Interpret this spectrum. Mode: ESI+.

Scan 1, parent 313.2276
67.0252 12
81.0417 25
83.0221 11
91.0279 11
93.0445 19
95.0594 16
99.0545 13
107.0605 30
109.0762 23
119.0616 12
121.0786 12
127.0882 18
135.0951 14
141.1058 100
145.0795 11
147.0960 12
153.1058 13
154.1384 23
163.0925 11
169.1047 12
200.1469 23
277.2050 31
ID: Neutral losses: 2 H2O to 277.2050. Fragments with one fitting formula: 109.0762 C6H9N2+, 107.0605 C6H7N2+, 93.0445 C5H5N2+. RT = 4.1 min

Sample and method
Species: Staphylococcus sp.
Instrument: impact HD
Study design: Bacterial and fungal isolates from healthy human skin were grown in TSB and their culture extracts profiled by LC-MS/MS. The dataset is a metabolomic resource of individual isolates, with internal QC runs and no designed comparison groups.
Medium: TSB
Extract: SPE HLB, 100% MeOH elution
Material: culture extract of skin isolate
Setting: human skin isolate
Title: Human Skin Microbiome Isolates
Keywords: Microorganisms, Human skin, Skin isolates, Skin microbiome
